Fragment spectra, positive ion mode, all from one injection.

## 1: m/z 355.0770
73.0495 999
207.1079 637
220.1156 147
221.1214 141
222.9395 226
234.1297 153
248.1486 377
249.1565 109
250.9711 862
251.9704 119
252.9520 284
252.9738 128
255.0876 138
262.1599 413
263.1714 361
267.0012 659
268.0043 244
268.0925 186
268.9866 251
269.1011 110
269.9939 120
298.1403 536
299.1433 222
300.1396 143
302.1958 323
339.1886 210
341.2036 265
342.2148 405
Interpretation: Reads as inorganic or metal-containing ion. A better scan would help confirm this. Retention 790 s.

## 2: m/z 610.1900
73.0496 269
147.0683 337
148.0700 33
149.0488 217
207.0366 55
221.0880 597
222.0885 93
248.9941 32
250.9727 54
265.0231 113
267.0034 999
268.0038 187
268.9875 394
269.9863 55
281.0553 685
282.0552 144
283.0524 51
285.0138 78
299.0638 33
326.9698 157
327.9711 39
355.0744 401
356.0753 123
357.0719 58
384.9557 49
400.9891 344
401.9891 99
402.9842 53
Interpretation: Reads as siloxane background ion. Retention 791 s.

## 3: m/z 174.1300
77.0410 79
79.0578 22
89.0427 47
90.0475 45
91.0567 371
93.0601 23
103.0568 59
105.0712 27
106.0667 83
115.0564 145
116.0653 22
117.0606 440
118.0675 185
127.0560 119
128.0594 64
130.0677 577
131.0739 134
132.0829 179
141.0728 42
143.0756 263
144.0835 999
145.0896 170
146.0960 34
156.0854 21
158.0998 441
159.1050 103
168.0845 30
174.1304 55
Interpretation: Neutral losses: C3H6 to 132.0829, C4H8 to 118.0675, C3H9N to 115.0564. Formula: undetermined. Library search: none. Retention 792 s.

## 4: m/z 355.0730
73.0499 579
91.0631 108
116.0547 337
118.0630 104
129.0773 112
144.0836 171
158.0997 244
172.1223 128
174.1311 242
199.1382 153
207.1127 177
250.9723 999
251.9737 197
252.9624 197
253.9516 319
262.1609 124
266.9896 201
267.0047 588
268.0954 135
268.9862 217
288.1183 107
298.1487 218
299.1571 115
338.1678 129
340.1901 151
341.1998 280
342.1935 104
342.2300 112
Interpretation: Formula: undetermined. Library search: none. Retention 793 s.

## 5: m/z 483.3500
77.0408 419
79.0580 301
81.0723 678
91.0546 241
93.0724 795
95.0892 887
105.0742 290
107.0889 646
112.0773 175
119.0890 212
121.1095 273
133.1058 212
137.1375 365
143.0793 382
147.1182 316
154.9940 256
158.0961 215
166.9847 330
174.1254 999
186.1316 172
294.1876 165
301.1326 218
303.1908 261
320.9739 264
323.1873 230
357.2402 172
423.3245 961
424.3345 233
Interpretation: Best ion formula, uncertain: C31H47O4+. Some main peaks are unassigned, so the spectrum may be mixed. Retention 797 s.

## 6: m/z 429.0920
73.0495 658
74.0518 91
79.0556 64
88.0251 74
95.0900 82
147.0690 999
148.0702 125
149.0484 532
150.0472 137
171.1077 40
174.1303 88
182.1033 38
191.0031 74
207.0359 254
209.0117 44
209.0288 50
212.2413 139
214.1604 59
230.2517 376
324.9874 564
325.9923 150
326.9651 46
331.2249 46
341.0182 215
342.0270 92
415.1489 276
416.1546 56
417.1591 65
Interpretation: Reads as siloxane background ion. Retention 803 s.

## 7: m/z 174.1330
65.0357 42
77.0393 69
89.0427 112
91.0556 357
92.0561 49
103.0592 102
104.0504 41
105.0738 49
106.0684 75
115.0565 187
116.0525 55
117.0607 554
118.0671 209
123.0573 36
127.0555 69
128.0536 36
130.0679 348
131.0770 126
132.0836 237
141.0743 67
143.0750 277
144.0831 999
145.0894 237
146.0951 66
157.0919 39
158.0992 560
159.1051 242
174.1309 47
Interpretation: Best ion formula, uncertain: C9H20NS+. The call may need more than this one scan. Retention 807 s.

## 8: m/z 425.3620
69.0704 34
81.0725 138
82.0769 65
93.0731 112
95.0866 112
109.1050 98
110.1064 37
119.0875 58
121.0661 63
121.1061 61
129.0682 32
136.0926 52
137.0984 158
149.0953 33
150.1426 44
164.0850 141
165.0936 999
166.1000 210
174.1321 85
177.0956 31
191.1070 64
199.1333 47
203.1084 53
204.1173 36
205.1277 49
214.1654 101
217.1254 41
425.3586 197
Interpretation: By mass alone: 121.0661 C8H9O+, 95.0866 C7H11+. Formula: undetermined. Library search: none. Retention 826 s.

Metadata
Sample origin: Bacillus velezensis and Burkholderia glumae
Mass spectrometer: Xevo G2 Q-Tof
Preparation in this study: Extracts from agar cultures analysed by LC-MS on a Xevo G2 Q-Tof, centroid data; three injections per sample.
Treatment: co-culture with B. glumae
Setting: co-culture zone, pathogen side
Title: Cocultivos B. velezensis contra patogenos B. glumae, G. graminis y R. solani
